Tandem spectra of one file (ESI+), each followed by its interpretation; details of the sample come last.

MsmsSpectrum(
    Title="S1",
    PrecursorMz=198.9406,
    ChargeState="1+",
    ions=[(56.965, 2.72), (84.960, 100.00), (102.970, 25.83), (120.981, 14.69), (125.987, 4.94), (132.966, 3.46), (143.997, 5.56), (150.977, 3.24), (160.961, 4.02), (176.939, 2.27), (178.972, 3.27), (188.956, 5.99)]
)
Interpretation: Likely inorganic or metal-containing ion. Confidence 0.80. Retention 34 s.

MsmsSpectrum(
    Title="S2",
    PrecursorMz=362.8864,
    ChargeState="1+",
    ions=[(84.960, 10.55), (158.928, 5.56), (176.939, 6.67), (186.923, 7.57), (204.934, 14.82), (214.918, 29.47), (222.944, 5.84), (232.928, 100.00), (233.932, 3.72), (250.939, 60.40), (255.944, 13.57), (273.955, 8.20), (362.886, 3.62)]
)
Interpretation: Likely inorganic or metal-containing ion. Confidence 0.80. Retention 34 s.

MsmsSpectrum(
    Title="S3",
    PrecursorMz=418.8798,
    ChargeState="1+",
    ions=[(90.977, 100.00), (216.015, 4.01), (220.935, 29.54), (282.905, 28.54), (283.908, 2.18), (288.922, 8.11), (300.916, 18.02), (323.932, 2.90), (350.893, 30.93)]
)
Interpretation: Likely inorganic or metal-containing ion. Confidence 0.80. Retention 35 s.

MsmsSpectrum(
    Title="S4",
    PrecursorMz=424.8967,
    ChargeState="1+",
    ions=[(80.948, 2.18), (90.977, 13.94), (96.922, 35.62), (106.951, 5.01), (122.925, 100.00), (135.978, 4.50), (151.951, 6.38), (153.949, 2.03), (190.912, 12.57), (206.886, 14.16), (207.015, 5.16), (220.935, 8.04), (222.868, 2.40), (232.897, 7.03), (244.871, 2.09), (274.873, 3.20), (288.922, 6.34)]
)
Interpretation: Likely inorganic or metal-containing ion. Confidence 0.80. Retention 36 s.

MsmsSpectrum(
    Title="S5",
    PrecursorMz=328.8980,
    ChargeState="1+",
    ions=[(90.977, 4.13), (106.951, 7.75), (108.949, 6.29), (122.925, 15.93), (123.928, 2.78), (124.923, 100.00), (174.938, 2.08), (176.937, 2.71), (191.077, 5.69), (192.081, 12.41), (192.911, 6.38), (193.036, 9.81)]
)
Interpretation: Likely inorganic or metal-containing ion. Confidence 0.80. Retention 35 s.

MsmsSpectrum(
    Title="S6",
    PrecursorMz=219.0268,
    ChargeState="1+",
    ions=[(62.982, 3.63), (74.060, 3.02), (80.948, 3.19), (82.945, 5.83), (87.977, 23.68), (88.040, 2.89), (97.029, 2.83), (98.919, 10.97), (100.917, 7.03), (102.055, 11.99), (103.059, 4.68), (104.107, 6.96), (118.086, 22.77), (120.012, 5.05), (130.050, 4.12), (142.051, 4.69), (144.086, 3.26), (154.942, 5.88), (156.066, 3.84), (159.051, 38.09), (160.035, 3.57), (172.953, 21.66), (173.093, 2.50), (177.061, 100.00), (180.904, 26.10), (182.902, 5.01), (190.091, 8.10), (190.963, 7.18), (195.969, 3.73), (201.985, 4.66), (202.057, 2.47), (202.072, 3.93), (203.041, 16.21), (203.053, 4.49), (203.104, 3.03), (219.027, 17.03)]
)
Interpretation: Likely inorganic or metal-containing ion. This scan alone may not settle the call. Confidence 0.78. Retention 38 s.

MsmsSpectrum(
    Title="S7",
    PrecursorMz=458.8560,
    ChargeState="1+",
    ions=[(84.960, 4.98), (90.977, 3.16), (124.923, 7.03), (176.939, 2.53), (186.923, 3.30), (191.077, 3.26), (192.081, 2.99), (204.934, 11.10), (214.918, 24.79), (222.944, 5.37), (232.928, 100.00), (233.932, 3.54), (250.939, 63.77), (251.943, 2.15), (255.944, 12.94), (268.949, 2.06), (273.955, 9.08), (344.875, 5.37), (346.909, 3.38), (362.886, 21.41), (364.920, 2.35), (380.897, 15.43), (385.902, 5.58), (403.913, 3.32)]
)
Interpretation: Likely inorganic or metal-containing ion. Confidence 0.80. Retention 34 s.

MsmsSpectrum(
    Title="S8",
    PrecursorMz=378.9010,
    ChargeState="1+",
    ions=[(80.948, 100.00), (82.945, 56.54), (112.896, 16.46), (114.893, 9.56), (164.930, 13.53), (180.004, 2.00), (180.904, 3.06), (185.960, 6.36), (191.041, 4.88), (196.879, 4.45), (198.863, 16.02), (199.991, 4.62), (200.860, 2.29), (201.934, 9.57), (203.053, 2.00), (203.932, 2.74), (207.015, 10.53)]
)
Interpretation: Likely inorganic or metal-containing ion. Confidence 0.80. Retention 37 s.

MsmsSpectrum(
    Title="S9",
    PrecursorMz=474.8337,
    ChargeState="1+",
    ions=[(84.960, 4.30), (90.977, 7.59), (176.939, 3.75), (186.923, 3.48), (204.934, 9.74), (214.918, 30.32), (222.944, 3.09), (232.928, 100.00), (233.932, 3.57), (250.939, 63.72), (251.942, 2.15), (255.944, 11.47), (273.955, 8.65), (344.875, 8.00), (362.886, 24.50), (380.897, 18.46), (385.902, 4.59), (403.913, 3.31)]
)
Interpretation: Likely inorganic or metal-containing ion. Confidence 0.80. Retention 34 s.

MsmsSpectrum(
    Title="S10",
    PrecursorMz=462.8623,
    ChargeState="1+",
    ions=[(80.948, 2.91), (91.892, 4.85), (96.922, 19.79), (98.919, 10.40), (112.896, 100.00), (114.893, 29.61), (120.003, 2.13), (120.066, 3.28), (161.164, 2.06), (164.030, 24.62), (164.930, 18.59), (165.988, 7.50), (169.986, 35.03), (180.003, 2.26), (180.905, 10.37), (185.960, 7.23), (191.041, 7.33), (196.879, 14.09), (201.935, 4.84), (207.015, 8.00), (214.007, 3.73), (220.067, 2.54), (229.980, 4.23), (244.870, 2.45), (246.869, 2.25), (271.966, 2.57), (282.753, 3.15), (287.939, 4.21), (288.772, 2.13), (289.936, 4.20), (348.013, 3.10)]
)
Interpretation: Likely inorganic or metal-containing ion. Confidence 0.80. Retention 37 s.

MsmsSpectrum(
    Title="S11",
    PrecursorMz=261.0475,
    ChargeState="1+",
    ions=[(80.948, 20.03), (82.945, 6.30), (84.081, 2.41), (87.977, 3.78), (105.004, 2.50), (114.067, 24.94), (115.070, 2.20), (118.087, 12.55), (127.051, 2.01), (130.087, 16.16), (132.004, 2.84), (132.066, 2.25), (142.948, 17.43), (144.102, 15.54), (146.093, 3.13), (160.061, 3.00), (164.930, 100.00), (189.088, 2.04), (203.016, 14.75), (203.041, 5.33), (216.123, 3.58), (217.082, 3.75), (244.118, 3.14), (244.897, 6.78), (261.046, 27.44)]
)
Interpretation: No formula scored well. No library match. Retention 41 s.

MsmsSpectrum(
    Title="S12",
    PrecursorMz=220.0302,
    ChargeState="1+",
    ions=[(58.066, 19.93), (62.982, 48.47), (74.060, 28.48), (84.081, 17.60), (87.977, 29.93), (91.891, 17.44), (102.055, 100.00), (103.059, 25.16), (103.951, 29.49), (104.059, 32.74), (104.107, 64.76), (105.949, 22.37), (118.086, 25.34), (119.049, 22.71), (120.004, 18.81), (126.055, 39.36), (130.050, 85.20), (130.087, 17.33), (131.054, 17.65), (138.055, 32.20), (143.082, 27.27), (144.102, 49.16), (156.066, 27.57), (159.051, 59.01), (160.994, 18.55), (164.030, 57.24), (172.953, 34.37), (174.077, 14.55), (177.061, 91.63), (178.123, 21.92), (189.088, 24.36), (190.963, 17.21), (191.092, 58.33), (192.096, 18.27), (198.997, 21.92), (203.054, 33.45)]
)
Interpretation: No formula scored well. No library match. Retention 39 s.

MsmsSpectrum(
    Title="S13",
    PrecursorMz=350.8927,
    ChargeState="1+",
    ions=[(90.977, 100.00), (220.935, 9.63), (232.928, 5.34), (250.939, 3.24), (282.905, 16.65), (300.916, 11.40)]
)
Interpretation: Likely inorganic or metal-containing ion. Confidence 0.80. Retention 34 s.

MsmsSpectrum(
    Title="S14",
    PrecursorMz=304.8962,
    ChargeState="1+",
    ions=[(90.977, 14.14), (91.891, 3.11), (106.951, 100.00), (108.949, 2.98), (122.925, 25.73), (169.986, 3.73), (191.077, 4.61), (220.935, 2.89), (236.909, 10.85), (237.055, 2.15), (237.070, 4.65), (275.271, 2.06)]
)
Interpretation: Likely inorganic or metal-containing ion. Confidence 0.80. Retention 36 s.

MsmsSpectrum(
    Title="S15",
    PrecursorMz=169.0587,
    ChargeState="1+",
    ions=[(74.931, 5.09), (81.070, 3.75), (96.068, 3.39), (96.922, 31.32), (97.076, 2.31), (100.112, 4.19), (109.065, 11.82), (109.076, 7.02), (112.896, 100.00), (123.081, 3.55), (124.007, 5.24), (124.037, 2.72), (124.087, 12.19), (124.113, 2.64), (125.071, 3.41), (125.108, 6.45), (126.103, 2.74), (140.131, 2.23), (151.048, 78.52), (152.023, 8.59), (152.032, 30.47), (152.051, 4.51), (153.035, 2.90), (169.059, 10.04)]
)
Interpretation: Likely formula C5H10N2O3 ([M+Na]+, ion C5H10N2NaO3+). Much of the strong signal is not assigned to this ion. Retention 38 s.

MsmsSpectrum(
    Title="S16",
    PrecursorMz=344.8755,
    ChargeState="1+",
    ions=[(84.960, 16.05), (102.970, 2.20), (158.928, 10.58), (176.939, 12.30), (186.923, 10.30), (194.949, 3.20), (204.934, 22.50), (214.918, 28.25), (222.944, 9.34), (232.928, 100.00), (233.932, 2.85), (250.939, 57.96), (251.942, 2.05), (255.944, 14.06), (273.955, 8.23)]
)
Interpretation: Likely inorganic or metal-containing ion. Confidence 0.80. Retention 34 s.

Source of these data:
Species: Rattus norvegicus
Instrument: Q Exactive
Time: baseline
Sex: male
Study: Nicotine Feeding Response Metabolomics
Accession: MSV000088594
